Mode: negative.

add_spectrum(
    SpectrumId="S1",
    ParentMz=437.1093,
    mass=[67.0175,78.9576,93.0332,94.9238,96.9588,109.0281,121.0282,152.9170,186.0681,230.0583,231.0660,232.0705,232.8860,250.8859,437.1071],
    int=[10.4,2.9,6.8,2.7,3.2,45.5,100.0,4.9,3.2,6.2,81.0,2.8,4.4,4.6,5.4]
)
Ion C20H21O11-, likely [M-H]- of C20H22O11; structure open. Energy setting: 27.5.

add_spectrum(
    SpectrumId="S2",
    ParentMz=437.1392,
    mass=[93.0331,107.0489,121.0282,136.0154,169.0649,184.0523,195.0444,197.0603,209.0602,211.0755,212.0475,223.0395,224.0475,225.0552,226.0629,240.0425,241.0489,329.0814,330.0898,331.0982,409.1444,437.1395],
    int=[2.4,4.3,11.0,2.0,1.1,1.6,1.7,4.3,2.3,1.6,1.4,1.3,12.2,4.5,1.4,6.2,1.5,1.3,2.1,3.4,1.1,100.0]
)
Main product ions: 409.1444 C27H21O4-, 331.0982 C21H15O4-. Tentative composition C28H21O5-. Energy setting: 27.5.

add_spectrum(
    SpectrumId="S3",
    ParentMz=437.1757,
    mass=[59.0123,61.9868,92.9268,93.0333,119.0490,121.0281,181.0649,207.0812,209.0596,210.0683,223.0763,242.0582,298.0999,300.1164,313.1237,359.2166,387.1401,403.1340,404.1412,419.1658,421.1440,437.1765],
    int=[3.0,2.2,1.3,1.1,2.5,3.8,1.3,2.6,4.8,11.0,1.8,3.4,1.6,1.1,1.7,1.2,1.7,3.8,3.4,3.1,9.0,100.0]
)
Losses from the precursor: H2O to 419.1658. Tentative formulas, best first: C24H26ClN4O2-, score 0.09. Energy setting: 27.5.

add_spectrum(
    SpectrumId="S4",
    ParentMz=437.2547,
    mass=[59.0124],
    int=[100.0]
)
Ion C24H37O7-, likely [M-H]- of C24H38O7; structure open. Energy setting: 27.5.

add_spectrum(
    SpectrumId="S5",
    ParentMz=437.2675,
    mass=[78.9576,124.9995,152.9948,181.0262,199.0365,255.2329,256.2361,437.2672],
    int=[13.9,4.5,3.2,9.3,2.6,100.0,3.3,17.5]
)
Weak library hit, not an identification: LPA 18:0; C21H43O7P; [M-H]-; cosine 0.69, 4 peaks. Energy setting: 27.5.

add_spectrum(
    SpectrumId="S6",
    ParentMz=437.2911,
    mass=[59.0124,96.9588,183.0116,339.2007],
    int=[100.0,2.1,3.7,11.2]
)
Tentative composition C25H41O6-. Energy setting: 27.5.

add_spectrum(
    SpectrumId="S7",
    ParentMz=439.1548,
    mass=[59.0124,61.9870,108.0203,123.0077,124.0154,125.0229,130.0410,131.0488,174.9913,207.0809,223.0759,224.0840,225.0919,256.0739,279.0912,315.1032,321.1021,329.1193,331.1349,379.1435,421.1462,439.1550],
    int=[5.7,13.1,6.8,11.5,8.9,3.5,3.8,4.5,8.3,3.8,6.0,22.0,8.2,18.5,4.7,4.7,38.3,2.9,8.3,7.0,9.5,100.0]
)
Losses from the precursor: H2O to 421.1462. Fragments with one fitting formula: 130.0410 C7H4N3-, 108.0203 C4H2N3O-. Energy setting: 27.5.

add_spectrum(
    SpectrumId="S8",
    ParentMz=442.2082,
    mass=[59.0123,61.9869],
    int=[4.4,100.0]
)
Tentative composition C21H32NO9-. Energy setting: 27.5.

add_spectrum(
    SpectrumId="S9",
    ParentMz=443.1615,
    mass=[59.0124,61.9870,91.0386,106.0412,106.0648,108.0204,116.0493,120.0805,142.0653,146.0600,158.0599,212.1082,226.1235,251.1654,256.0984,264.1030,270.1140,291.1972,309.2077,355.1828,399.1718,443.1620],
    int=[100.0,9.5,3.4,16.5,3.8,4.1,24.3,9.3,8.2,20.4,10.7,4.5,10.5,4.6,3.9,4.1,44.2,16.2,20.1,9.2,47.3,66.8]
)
Losses from the precursor: CO2 to 399.1718. Peaks explained: 399.1718 C25H23N2O3-, 270.1140 C16H16NO3-, 226.1235 C15H16NO-. Tentative composition C26H23N2O5-. Energy setting: 27.5.

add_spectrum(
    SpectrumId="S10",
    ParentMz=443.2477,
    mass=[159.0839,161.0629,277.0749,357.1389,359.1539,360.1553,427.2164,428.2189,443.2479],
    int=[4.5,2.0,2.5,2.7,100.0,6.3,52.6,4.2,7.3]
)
Tentative formulas, best first: C23H39O6S-, score 0.20. Energy setting: 27.5.

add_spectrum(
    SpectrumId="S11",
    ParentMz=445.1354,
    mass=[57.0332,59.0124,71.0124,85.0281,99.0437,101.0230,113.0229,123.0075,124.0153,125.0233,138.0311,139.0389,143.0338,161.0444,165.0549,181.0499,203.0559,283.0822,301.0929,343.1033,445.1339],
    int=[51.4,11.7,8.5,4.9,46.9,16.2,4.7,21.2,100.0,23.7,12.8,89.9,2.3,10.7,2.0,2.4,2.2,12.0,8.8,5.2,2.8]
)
Losses from the precursor: C6H10O5 to 283.0822. Fragments with one fitting formula: 138.0311 C5H4N3O2-. Energy setting: 27.5.

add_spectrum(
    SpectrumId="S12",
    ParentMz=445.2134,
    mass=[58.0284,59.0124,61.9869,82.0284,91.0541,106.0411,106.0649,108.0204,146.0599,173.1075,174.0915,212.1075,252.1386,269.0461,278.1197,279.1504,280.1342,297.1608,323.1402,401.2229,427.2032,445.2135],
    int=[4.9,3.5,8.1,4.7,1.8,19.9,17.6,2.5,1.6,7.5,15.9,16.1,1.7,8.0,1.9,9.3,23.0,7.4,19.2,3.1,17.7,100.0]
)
Losses from the precursor: H2O to 427.2032. Assigned ions: 427.2032 C27H27N2O3-, 323.1402 C19H19N2O3-, 297.1608 C18H21N2O2-, 280.1342 C18H18NO2-, 279.1504 C18H19N2O-, 278.1197 C18H16NO2-. Tentative composition C27H29N2O4-. Energy setting: 27.5.

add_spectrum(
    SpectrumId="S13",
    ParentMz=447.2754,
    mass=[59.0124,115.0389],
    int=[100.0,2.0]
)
Ion C26H39O6-, likely [M-H]- of C26H40O6; structure open. Energy setting: 27.5.

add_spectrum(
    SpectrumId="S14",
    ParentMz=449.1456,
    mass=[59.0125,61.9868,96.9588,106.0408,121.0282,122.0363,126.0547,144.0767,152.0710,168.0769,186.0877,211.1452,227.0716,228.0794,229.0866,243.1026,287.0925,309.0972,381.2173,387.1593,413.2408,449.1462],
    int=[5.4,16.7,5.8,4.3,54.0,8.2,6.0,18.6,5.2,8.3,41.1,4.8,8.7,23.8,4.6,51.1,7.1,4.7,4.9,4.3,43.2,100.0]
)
Losses from the precursor: C6H10O5 to 287.0925. Fragment formulas: 243.1026 C15H15O3-, 227.0716 C14H11O3-. Composition C22H25O10-; not identified further. Energy setting: 27.5.

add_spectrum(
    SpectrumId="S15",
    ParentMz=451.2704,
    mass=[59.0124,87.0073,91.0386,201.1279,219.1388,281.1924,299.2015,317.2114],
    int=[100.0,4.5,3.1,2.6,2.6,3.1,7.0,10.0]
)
Tentative composition C25H39O7-. Energy setting: 27.5.

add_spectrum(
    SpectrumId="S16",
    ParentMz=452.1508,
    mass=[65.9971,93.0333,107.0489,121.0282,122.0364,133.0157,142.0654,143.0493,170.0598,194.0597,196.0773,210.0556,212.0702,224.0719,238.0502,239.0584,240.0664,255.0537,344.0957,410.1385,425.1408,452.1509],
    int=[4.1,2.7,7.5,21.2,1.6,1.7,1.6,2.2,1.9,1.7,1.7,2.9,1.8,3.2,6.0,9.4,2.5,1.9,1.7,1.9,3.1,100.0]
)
Losses from the precursor: HCN to 425.1408. Fragments with one fitting formula: 122.0364 C5H4N3O-. Tentative formulas, best first: C21H22N7O3S-, score 0.13. Energy setting: 27.5.

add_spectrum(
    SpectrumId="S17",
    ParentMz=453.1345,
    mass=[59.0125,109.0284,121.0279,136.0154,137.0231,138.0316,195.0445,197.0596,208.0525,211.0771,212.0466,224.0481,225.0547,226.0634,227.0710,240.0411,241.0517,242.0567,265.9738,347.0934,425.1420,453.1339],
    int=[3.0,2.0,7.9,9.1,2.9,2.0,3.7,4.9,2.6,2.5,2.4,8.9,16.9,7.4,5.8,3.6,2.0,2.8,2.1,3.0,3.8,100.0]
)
Fragments with one fitting formula: 138.0316 C5H4N3O2-. Energy setting: 27.5.

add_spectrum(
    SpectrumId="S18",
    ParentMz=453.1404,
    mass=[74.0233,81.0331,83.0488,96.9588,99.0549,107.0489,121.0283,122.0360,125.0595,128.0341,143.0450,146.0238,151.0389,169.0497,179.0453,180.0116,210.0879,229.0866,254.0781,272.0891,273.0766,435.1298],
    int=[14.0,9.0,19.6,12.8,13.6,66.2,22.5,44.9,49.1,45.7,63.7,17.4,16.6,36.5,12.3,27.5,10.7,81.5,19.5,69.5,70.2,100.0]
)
Losses from the precursor: C6H12O6 to 273.0766. Fragments with one fitting formula: 122.0360 C5H4N3O-. Energy setting: 27.5.

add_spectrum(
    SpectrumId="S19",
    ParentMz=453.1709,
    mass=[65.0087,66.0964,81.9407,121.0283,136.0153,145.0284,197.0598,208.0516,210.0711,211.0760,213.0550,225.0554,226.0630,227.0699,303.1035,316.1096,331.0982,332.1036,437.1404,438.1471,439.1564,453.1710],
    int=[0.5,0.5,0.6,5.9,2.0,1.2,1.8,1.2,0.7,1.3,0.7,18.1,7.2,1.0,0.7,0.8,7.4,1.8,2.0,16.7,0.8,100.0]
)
Ion C29H25O5-, likely [M-H]- of C29H26O5; structure open. Energy setting: 27.5.
Ranked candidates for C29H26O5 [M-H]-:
- COc1ccc(O)c2c1CCc1ccc(cc1)Oc1cc(ccc1O)CCc1cccc(c1)O2: 0.16
- COc1ccc(O)c2c1Oc1cccc(c1)CCc1ccc(O)c(c1)Oc1ccc(cc1)CC2: 0.14
- COc1ccc2c(c1)CCc1ccc(cc1)Oc1cc(cc(O)c1O)CCc1cc(O)ccc1-2: 0.11
- not listed: 0.59

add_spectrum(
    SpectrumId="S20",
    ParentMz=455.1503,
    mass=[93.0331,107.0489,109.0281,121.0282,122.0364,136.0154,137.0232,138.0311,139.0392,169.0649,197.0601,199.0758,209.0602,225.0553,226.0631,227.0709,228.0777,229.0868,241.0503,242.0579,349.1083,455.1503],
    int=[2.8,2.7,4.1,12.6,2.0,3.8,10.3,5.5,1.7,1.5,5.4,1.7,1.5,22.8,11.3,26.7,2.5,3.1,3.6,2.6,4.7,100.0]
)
Composition C28H23O6-; not identified further. Energy setting: 27.5.

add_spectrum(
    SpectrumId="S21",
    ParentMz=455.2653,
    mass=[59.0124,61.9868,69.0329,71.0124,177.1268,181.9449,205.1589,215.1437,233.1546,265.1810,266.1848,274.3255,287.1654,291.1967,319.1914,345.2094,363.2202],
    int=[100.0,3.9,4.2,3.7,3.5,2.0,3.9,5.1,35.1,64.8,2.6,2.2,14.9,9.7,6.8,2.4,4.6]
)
Fragment formulas: 319.1914 C19H27O4-, 291.1967 C18H27O3-, 265.1810 C16H25O3-, 233.1546 C15H21O2-. Tentative composition C24H39O8-. Energy setting: 27.5.

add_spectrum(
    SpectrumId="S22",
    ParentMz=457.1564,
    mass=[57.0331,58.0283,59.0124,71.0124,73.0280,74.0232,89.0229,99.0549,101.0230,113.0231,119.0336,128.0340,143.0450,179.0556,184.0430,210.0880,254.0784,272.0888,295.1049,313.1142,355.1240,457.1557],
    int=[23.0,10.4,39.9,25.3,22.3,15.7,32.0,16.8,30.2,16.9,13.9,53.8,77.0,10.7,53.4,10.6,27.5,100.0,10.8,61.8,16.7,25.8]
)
Losses from the precursor: C6H10O5 to 295.1049, C8H13NO5 to 254.0784. Energy setting: 27.5.

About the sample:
Organism listed for the study: Marchantia polymorpha
Mass spectrometer: Q Exactive
Study: Reference metabolome of Marchantia polymorpha, several tissues, redundant spectra removed
